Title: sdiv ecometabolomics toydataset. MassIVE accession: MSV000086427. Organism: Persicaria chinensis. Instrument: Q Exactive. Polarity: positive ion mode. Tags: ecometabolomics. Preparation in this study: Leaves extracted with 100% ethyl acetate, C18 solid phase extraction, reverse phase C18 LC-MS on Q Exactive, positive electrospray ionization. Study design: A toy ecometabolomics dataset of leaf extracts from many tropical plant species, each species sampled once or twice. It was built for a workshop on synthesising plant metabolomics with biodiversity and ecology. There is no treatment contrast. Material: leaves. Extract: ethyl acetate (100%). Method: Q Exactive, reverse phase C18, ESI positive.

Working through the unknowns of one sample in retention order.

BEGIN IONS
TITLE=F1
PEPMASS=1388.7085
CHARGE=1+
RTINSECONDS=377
101.0601 5 C5H9O2+
111.0444 100 C6H7O2+
129.0547 22 C6H9O3+
199.0968 11 C10H15O4+
211.0964 9 C11H15O4+
213.1122 17 C11H17O4+
215.0905 4 C10H15O5+
217.1071 29 C10H17O5+
231.1225 4 C11H19O5+
287.1485 5 C14H23O6+
331.1749 89 C16H27O7+
469.3163 10 C26H45O7+
547.2733 7
END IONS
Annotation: Ion formula probably C64H110NO31+.
Ranked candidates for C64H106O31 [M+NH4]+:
  CC1OC(OC2C(O)C(CO)OC(OC3COC(OC4CCC5(C)C(CCC6(C)C5CC=C5C7CC(C)(CO)CCC7(CO)C(O)CC56C)C4(C)C)C(OC4OC(CO)C(O)C(O)C4O)C3O)C2OC2OCC(O)C(OC3OC(CO)C(O)C(O)C3O)C2O)C(O)C(O)C1O 0.07
  COC1(CCC(C)COC2OC(CO)C(O)C(O)C2O)OC2CC3C4CC=C5CC(OC6OC(CO)C(OC7OC(C)C(OC8OC(C)C(O)C(O)C8OC8OC(CO)C(O)C(O)C8O)C(O)C7O)C(O)C6OC6OC(C)C(O)C(O)C6O)CCC5(C)C4CCC3(C)C2C1C 0.06
  CC(C)=CC(CC(C)(O)C1C2CC3(CO2)C1CCC1C2(C)CCC(OC4OCC(O)C(OC5OC(COC6OC(CO)C(O)C(O)C6O)C(O)C(O)C5OC5OCC(O)C(O)C5O)C4OC4OC(C)C(O)C(O)C4O)C(C)(C)C2CCC13C)OC1OC(CO)C(O)C(O)C1O 0.04
  COC1(CCC(C)COC2OC(CO)C(O)C(O)C2O)OC2CC3C4CC=C5CC(OC6OC(CO)C(OC7OC(C)C(OC8OC(C)C(OC9OC(CO)C(O)C(O)C9O)C(O)C8O)C(O)C7O)C(O)C6OC6OC(C)C(O)C(O)C6O)CCC5(C)C4CCC3(C)C2C1C 0.03
  something else 0.80

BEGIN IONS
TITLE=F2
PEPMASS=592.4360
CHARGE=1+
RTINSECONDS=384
81.0705 10 C6H9+
93.0704 6 C7H9+
95.0861 21 C7H11+
105.0708 5 C8H9+
107.0861 27 C8H11+
109.1020 21 C8H13+
119.0859 9 C9H11+
121.0653 50 C8H9O+
121.1019 28 C9H13+
123.1175 11 C9H15+
133.1013 6 C10H13+
135.1171 17 C10H15+
137.1324 12 C10H17+
138.0916 16 C8H12NO+
147.1168 5 C11H15+
149.1327 49 C11H17+
161.1325 13 C12H17+
163.1483 14 C12H19+
177.1638 11 C13H21+
189.1645 6 C14H21+
191.1798 5 C14H23+
203.1793 6 C15H23+
217.1958 5 C16H25+
328.2266 4 C21H30NO2+
367.3363 11 C27H43+
382.3631 9
382.4102 9
532.4203 4
546.4316 73 C37H56NO2+ loss of CH2O2
574.4260 100 C38H56NO3+ loss of H2O
592.4374 90 precursor
END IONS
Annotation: Ion formula probably C38H58NO4+.

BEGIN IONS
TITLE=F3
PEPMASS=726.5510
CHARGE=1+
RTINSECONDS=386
55.0550 22 C4H7+
67.0551 80 C5H7+
69.0705 26 C5H9+
71.0861 18 C5H11+
79.0549 74 C6H7+
81.0705 100 C6H9+
83.0497 21 C5H7O+
83.0860 24 C6H11+
91.0548 48 C7H7+
93.0703 81 C7H9+
95.0494 17 C6H7O+
95.0860 67 C7H11+
97.0651 15 C6H9O+
99.0807 16 C6H11O+
105.0702 31 C8H9+
107.0858 43 C8H11+
109.1014 42 C8H13+
117.0700 20 C9H9+
119.0856 31 C9H11+
121.1013 29 C9H13+
128.1434 16 C8H18N+
131.0855 24 C10H11+
133.1012 32 C10H13+
135.1166 27 C10H15+
145.1014 20 C11H13+
147.1169 27 C11H15+
149.1323 32 C11H17+
151.1115 9 C10H15O+
159.1166 17 C12H15+
173.1329 15 C13H17+
269.1736 28 C15H25O4+
277.2159 24 C18H29O2+
335.2584 15 C21H35O3+
351.2517 16 C21H35O4+
529.3891 46
726.5536 64 precursor
END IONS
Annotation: Ion formula probably C41H76NO9+.

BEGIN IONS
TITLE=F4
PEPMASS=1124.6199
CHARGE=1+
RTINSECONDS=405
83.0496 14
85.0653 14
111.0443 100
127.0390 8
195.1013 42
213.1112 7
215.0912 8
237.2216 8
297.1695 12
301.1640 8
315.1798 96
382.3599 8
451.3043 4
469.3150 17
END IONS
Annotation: By mass alone: 85.0653 C5H9O+, 83.0496 C5H7O+. No confident formula. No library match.

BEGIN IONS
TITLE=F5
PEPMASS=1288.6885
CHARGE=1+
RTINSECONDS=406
95.0858 5 C7H11+
97.0287 9 C5H5O2+
111.0442 78 C6H7O2+
121.1012 5 C9H13+
127.0389 13 C6H7O3+
135.1168 5 C10H15+
195.1013 34 C11H15O3+
213.1114 5 C11H17O4+
215.0911 13 C10H15O5+
219.2101 4 C16H27+
237.2208 16 C16H29O+
297.1693 11 C16H25O5+
301.1639 9 C15H25O6+
315.1797 100 C16H27O6+
363.2513 5
381.2638 10 C22H37O5+
451.3046 7 C26H43O6+
469.3152 41 C26H45O7+
487.3254 7 C26H47O8+
END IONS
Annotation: Ion C60H106NO28+, likely [M+NH4]+ of C60H102O28; structure open.
Ranked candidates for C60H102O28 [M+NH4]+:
  CC(CCC(OC1OC(COC2OC(CO)C(O)C(O)C2O)CC(O)C1OC1OC(CO)C(O)C(O)C1O)C(C)(C)O)C1CCC2(C)C3CC=C4C(CCC(OC5OC(CO)C(O)C(OC6OC(CO)C(O)C(O)C6O)C5O)C4(C)C)C3(C)C(O)CC12C 0.04
  11-deoxymorgrosideV, CC(CCC(OC1OC(COC2OC(CO)C(O)C(O)C2O)C(O)C(O)C1OC1OC(CO)C(O)C(O)C1O)C(C)(C)O)C1CCC2(C)C3CC=C4C(CCC(OC5OC(COC6OC(CO)C(O)C(O)C6O)C(O)C(O)C5O)C4(C)C)C3(C)CCC12C 0.04
  11-Deoxyisomogroside V, CC(CCC(OC1OC(COC2OC(CO)C(O)C(O)C2O)C(O)C(O)C1OC1OC(CO)C(O)C(O)C1O)C(C)(C)O)C1CCC2(C)C3CC=C4C(CCC(OC5OC(CO)C(OC6OC(CO)C(O)C(O)C6O)C(O)C5O)C4(C)C)C3(C)CCC12C 0.03
  CC(CCC(OC1OC(COC2OC(CO)C(O)C(O)C2O)C(O)C(O)C1OC1CC(O)C(O)C(CO)O1)C(C)(C)O)C1CCC2(C)C3CC=C4C(CCC(OC5OC(CO)C(OC6OC(CO)C(O)C(O)C6O)C(O)C5O)C4(C)C)C3(C)C(O)CC12C 0.03
  something else 0.86

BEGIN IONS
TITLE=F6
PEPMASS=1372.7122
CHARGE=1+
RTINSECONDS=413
111.0443 100 C6H7O2+
129.0547 19 C6H9O3+
181.0854 7 C10H13O3+
195.1014 30 C11H15O3+
199.0963 13 C10H15O4+
213.1118 7 C11H17O4+
215.0913 6 C10H15O5+
217.1068 34 C10H17O5+
231.1224 4 C11H19O5+
237.2207 6 C16H29O+
297.1695 12 C16H25O5+
301.1636 17 C15H25O6+
315.1800 91 C16H27O6+
331.1755 6 C16H27O7+
451.3057 4 C26H43O6+
469.3156 12 C26H45O7+
END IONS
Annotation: Ion formula probably C64H110NO30+.

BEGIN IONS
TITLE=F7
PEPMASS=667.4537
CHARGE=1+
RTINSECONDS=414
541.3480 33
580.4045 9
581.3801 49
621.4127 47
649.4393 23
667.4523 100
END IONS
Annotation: Mass differences fit C2H6O to 621.4127. Ranked ion formulas (unconfirmed): C48H59O2+, score 0.24. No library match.

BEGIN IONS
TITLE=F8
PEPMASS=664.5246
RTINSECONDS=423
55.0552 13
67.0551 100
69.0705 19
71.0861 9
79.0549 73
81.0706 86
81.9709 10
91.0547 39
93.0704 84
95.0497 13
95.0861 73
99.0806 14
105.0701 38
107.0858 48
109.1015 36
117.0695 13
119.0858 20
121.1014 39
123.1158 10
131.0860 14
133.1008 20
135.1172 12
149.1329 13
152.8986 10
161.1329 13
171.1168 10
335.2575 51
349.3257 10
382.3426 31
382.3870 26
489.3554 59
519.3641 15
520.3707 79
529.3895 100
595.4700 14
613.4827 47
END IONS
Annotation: By mass alone: 171.1168 C13H15+, 161.1329 C12H17+, 149.1329 C11H17+, 135.1172 C10H15+, 133.1008 C10H13+, 131.0860 C10H11+, 121.1014 C9H13+, 119.0858 C9H11+, 117.0695 C9H9+, 109.1015 C8H13+, 107.0858 C8H11+, 105.0701 C8H9+, 95.0861 C7H11+, 95.0497 C6H7O+, 93.0704 C7H9+, 91.0547 C7H7+, 81.0706 C6H9+, 79.0549 C6H7+, 71.0861 C5H11+, 69.0705 C5H9+, 67.0551 C5H7+, 55.0552 C4H7+. Commonly read as 91.0547 (benzyl or tropylium), though other structures fit. No confident formula. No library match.

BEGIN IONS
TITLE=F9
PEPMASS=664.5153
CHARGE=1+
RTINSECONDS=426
55.0552 21 C4H7+
67.0550 87 C5H7+
69.0707 38 C5H9+
79.0549 56 C6H7+
81.0705 100 C6H9+
83.0860 27 C6H11+
91.0548 40 C7H7+
93.0704 60 C7H9+
95.0860 87 C7H11+
97.1016 11 C7H13+
105.0703 42 C8H9+
107.0858 36 C8H11+
109.1013 42 C8H13+
117.0704 19 C9H9+
119.0858 39 C9H11+
121.1014 39 C9H13+
123.1170 16 C9H15+
131.0855 30 C10H11+
133.1013 41 C10H13+
135.1167 23 C10H15+
145.1010 19 C11H13+
147.1169 27 C11H15+
149.1327 13 C11H17+
159.1168 19 C12H15+
161.1320 17 C12H17+
173.1320 13 C13H17+
259.2053 24 C18H27O+
275.2004 16 C18H27O2+
333.2423 13 C21H33O3+
335.2578 11 C21H35O3+
337.2729 51 C21H37O3+
491.3711 15 C30H51O5+ loss of C9H19NO2
531.4042 49 C33H55O5+ loss of C6H15NO2
571.4340 12 C36H59O5+ loss of C3H11NO2
595.4681 16
613.4817 49
END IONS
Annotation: Ion formula probably C39H70NO7+.

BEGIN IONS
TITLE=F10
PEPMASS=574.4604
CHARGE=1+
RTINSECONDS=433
69.0708 12 C5H9+
81.0705 17 C6H9+
83.0862 8 C6H11+
93.0703 15 C7H9+
95.0861 19 C7H11+
105.0701 7 C8H9+
107.0859 24 C8H11+
109.1015 18 C8H13+
119.0856 11 C9H11+
121.0649 100 C8H9O+
121.1013 20 C9H13+
123.1168 15 C9H15+
133.1013 10 C10H13+
135.1169 12 C10H15+
138.0912 52 C8H12NO+
145.1013 5 C11H13+
147.1165 12 C11H15+
149.1325 18 C11H17+
161.1324 9 C12H17+
163.1114 6 C11H15O+
163.1480 6 C12H19+
175.1118 5 C12H15O+
175.1478 11 C13H19+
177.1641 6 C13H21+
189.1637 6 C14H21+
217.1953 8 C16H25+
231.2113 5 C17H27+
248.1646 9 C15H22NO2+
300.1957 7 C19H26NO2+
318.2438 6 C20H32NO2+
328.2278 5 C21H30NO2+
342.2441 13 C22H32NO2+
356.2577 15 C23H34NO2+
368.2596 7 C24H34NO2+
504.3841 5 C34H50NO2+ loss of C5H10
574.4615 95 precursor
END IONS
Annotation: Ion formula probably C39H60NO2+.

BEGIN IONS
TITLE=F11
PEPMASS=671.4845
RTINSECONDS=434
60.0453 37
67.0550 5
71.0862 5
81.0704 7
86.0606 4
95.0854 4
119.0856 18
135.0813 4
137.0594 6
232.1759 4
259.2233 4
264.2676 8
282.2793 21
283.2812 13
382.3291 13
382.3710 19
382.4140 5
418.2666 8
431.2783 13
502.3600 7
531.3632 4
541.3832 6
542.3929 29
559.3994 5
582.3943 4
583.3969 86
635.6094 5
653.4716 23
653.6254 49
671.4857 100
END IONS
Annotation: Ion formula probably C39H68NaO7+. Another ion of the same compound would help confirm this.

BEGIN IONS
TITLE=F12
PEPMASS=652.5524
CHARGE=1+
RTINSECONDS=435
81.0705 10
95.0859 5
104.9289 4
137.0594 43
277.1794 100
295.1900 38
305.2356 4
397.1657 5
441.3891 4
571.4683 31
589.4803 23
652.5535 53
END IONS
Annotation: Ranked ion formulas (unconfirmed): C39H74NO6+, score 0.57. Assuming C39H74NO6+: main product ions: 589.4803 C37H65O5+, 295.1900 C17H27O4+, 277.1794 C17H25O3+, 137.0594 C8H9O2+, 95.0859 C7H11+, 81.0705 C6H9+. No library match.

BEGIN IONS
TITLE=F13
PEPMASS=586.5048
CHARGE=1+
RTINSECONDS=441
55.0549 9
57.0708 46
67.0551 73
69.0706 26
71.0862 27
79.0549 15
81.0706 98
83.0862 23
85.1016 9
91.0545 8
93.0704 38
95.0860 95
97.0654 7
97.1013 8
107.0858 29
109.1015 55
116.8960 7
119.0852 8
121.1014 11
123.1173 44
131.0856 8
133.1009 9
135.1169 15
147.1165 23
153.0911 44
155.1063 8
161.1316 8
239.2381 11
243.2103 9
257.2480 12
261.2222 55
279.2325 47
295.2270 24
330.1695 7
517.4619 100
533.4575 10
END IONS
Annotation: Ranked ion formulas (unconfirmed): C34H68NO6+, score 0.84. Top candidate: [M+NH4]+ of C34H64O6. Assuming C34H68NO6+: fragment formulas: 533.4575 C34H61O4+, 295.2270 C18H31O3+, 279.2325 C18H31O2+, 261.2222 C18H29O+, 257.2480 C16H33O2+, 243.2103 C18H27+, 239.2381 C16H31O+, 155.1063 C9H15O2+, 153.0911 C9H13O2+, 147.1165 C11H15+, 135.1169 C10H15+, 133.1009 C10H13+, 131.0856 C10H11+, 123.1173 C9H15+, 121.1014 C9H13+, 119.0852 C9H11+, 109.1015 C8H13+, 107.0858 C8H11+, 97.1013 C7H13+, 97.0654 C6H9O+, 95.0860 C7H11+, 93.0704 C7H9+, 91.0545 C7H7+, 85.1016 C6H13+, 83.0862 C6H11+, 81.0706 C6H9+, 79.0549 C6H7+, 71.0862 C5H11+, 69.0706 C5H9+, 67.0551 C5H7+, 57.0708 C4H9+, 55.0549 C4H7+. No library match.

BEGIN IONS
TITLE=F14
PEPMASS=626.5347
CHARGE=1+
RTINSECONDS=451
55.0551 7 C4H7+
57.0343 9 C3H5O+
57.0708 29 C4H9+
67.0550 28 C5H7+
69.0706 13 C5H9+
71.0863 35 C5H11+
79.0550 18 C6H7+
81.0705 37 C6H9+
83.0859 12 C6H11+
85.1019 19 C6H13+
91.0545 9 C7H7+
93.0704 29 C7H9+
95.0860 48 C7H11+
97.1015 8 C7H13+
105.0701 8 C8H9+
107.0858 23 C8H11+
109.1015 20 C8H13+
119.0856 8 C9H11+
121.1014 20 C9H13+
123.1168 9 C9H15+
131.0854 9 C10H11+
135.1165 20 C10H15+
145.1010 9 C11H13+
149.1325 17 C11H17+
159.1168 6 C12H15+
161.1328 7 C12H17+
163.1475 8 C12H19+
173.1325 9 C13H17+
187.1488 7 C14H19+
243.2110 21 C18H27+
261.2211 56 C18H29O+
313.2732 79 C19H37O3+
317.2473 11 C21H33O2+
335.2571 38 C21H35O3+
573.4870 100 C37H65O4+ loss of 2 H2O + NH3
591.4974 18 C37H67O5+ loss of H2O + NH3
END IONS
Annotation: Ion formula probably C37H72NO6+.

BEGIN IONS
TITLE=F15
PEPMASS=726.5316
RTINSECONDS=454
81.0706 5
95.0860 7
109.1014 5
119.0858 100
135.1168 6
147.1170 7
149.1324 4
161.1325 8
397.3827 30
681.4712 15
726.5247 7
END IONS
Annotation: By mass alone: 161.1325 C12H17+, 147.1170 C11H15+, 135.1168 C10H15+, 119.0858 C9H11+, 109.1014 C8H13+, 95.0860 C7H11+, 81.0706 C6H9+. Ranked ion formulas (unconfirmed): C44H72NO7+, score 0.40. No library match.

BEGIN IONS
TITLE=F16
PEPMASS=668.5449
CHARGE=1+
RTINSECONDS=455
55.0550 18 C4H7+
57.0708 47 C4H9+
67.0551 56 C5H7+
69.0706 18 C5H9+
71.0864 50 C5H11+
79.0550 35 C6H7+
81.0705 68 C6H9+
83.0859 20 C6H11+
85.1019 36 C6H13+
91.0547 33 C7H7+
93.0704 45 C7H9+
95.0859 65 C7H11+
97.1016 11 C7H13+
105.0703 37 C8H9+
107.0859 24 C8H11+
109.1016 36 C8H13+
117.0701 16 C9H9+
119.0857 41 C9H11+
121.1012 32 C9H13+
131.0854 24 C10H11+
133.1011 34 C10H13+
147.1164 19 C11H15+
159.1163 22 C12H15+
259.2057 33 C18H27O+
275.2002 35 C18H27O2+
333.2423 21 C21H33O3+
341.3051 100 C21H41O3+
349.2364 10 C21H33O4+
382.3174 16
382.3625 20
495.4025 23 C30H55O5+ loss of C9H19NO2
535.4360 75 C33H59O5+ loss of C6H15NO2
575.4672 23 C36H63O5+ loss of C3H11NO2
599.5011 30
617.5141 67
633.5075 10 C39H69O6+ loss of H2O + NH3
END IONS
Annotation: Ion formula probably C39H74NO7+.
